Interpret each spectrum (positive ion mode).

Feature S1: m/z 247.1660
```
> 124.087	999 = C6H10N3+
> 247.165	550 = C12H19N6+ (precursor)
> 125.086	109
> 162.978	59
> 115.079	55
> 148.089	50
> 197.990	44
> 152.054	33
> 175.083	33
> 207.142	33
```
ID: Ion formula C12H19N6+; adduct and structure open. A better scan would help confirm this. It comes off at 11.6 min.

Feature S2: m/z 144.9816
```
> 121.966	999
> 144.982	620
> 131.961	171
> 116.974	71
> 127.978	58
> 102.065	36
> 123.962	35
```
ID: Reads as inorganic or metal-containing ion. It comes off at 11.7 min.

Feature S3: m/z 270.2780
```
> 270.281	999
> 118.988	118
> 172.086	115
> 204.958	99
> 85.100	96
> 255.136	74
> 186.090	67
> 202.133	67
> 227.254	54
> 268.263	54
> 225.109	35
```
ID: Best ion formula, uncertain: C17H36NO+. A better scan would help confirm this. It comes off at 11.6 min.

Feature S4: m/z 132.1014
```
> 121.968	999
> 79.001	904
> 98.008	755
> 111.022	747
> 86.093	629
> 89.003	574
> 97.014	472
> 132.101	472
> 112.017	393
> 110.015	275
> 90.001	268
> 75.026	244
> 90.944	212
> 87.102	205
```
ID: Best ion formula, uncertain: C6H14NO2+. Much of the strong signal is not assigned to this ion. It comes off at 11.6 min.

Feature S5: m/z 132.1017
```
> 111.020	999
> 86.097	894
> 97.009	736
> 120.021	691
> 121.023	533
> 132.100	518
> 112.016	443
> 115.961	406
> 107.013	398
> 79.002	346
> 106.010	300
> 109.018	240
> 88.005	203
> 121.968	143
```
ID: Ion formula C6H14NO2+; adduct and structure open. Much of the strong signal is not assigned to this ion. It comes off at 11.6 min.

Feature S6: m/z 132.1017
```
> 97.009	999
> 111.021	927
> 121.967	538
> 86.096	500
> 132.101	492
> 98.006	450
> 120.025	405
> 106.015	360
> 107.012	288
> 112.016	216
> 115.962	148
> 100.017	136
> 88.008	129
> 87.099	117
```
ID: Ion formula C6H14NO2+; adduct and structure open. Much of the strong signal is not assigned to this ion. It comes off at 11.6 min.

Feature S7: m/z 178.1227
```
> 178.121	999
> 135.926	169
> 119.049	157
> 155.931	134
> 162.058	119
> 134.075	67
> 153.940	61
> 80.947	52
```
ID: Ion formula C11H16NO+; adduct and structure open. A better scan would help confirm this. It comes off at 11.6 min.

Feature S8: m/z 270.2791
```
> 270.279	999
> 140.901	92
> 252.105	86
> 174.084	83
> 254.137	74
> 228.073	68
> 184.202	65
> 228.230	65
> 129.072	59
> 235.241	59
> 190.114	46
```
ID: Best ion formula, uncertain: C17H36NO+. It comes off at 11.6 min.

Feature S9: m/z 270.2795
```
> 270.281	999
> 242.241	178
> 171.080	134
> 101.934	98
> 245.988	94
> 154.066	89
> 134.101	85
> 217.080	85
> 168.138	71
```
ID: Best ion formula, uncertain: C17H36NO+. A better scan would help confirm this. It comes off at 11.7 min.

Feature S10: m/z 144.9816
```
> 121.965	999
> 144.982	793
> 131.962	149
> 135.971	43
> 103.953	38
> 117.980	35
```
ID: Best ion formula, uncertain: C2H7ClO3P+. A better scan would help confirm this. Much of the strong signal is not assigned to this ion. It comes off at 11.7 min.

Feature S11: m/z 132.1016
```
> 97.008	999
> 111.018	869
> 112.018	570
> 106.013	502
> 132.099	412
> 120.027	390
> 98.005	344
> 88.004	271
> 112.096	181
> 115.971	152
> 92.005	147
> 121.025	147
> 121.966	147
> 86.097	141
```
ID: Ion C6H14NO2+, likely [M+H]+ of C6H13NO2; structure open. Much of the strong signal is not assigned to this ion. It comes off at 11.7 min.

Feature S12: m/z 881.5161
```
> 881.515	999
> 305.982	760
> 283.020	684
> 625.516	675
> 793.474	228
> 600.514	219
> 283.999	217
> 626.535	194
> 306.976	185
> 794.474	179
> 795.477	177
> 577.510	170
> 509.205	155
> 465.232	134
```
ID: Best ion formula, uncertain: C45H79NaO13P+. It comes off at 11.7 min.

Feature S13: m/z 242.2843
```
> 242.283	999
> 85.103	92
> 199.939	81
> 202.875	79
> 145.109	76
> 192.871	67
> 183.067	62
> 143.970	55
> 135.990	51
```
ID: Best ion formula, uncertain: C16H36N+. It comes off at 11.7 min.

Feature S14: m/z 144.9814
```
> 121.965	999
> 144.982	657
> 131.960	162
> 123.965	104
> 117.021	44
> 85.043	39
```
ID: Reads as inorganic or metal-containing ion. It comes off at 11.7 min.

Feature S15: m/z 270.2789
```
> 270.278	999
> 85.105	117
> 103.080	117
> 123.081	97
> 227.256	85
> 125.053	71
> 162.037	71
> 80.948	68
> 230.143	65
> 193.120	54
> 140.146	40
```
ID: Best ion formula, uncertain: C17H36NO+. A better scan would help confirm this. It comes off at 11.6 min.

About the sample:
Mass spectrometer: maXis
Study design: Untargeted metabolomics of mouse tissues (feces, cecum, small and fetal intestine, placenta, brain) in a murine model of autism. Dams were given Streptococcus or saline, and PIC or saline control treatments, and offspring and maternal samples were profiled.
Run type: blank
Dataset: CalTech murine model autism study
Tags: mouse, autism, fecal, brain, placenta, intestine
